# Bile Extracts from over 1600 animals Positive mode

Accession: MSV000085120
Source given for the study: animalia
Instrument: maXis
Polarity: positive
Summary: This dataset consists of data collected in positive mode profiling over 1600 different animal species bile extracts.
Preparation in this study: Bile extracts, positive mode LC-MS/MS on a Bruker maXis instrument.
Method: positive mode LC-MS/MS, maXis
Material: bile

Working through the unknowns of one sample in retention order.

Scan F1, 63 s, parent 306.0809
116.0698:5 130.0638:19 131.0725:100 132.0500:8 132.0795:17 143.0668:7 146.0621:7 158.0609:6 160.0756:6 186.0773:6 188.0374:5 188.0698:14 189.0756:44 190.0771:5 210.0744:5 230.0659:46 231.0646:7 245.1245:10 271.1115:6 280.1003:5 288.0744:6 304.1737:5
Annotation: Ion formula probably C12H17FNO5S+. (p = 0.56).
Candidates for C12H16FNO5S [M+H]+, with the chance of each: CS(=O)(=O)c1ccc(C(O)C(CF)NC(=O)CO)cc1, p=22%; something else, p=78%
Peaks: 231.0646: C10H12FO5+ (loss of C2H5NS); 230.0659: C10H13FNO2S+ (loss of C2H4O3); 132.0795: C9H10N+ (loss of C3H7FO5S); 130.0638: C9H8N+ (loss of C3H9FO5S); 116.0698: C5H10NO2+ (loss of C7H7FO3S)

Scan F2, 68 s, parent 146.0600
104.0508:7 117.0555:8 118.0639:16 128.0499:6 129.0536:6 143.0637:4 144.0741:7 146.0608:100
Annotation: Ion formula probably C9H8NO+. This scan alone may not settle the call. (p = 0.84).
Peaks: 146.0608: precursor; 128.0499: C9H6N+ (loss of H2O); 118.0639: C8H8N+ (loss of CO); 104.0508: C7H6N+ (loss of C2H2O)

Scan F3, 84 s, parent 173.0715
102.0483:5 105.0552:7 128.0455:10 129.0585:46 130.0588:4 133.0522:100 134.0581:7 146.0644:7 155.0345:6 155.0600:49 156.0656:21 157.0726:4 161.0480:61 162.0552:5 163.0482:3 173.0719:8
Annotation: Probably not a sample metabolite as such: calcium adduct ion, CaC6H15NO2+. (p = 0.64)

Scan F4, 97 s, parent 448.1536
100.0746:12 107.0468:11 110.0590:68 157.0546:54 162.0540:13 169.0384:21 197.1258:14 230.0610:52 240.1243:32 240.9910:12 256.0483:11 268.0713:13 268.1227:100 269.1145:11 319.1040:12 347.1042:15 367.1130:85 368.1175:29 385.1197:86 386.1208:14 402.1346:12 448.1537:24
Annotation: Candidate ion formulas, none certain: C21H26N3O6S+ (score 0.17, explains 96%). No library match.

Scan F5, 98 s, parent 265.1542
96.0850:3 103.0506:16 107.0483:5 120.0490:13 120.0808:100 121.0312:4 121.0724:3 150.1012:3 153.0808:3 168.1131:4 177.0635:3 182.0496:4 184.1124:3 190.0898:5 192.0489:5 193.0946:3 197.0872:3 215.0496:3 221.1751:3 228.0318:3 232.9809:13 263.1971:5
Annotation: Ion formula probably C14H21N2O3+. (p = 0.66).
Peaks: 120.0808: C8H10N+ (loss of C6H11NO3); 107.0483: C7H7O+ (loss of C7H14N2O2); 103.0506: C3H7N2O2+ (loss of C11H14O)

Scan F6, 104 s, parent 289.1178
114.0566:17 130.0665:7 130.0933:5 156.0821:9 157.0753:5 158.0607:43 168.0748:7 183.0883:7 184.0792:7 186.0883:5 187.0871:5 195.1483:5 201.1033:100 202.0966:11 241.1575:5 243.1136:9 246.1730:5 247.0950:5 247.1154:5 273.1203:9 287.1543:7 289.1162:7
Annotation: C15H17N2O4+; most likely C15H16N2O4 as [M+H]+. No structure assigned. (p = 0.78).
Peaks: 289.1162: precursor; 247.0950: C14H15O4+ (loss of CH2N2); 243.1136: C14H15N2O2+ (loss of CH2O2); 201.1033: C12H13N2O+ (loss of C3H4O3); 187.0871: C11H11N2O+ (loss of C4H6O3); 158.0607: C10H8NO+ (loss of C5H9NO3); 157.0753: C10H9N2+ (loss of C5H8O4); 130.0665: C9H8N+ (loss of C6H9NO4)

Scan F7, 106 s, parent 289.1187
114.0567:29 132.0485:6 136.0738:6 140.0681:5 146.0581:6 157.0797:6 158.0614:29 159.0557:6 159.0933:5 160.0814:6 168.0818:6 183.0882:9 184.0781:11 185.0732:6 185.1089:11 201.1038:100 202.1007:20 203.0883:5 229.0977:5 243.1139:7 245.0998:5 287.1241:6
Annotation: Ion formula probably C15H17N2O4+. This scan alone may not settle the call.

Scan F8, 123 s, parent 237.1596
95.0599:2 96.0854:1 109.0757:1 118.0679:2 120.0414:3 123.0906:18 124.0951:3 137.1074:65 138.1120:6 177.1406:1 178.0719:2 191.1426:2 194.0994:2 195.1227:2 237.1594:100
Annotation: Small ions: 137.1074 C8H13N2+. Candidate ion formulas, none certain: C13H21N2O2+ (score 0.42, explains 54%). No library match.
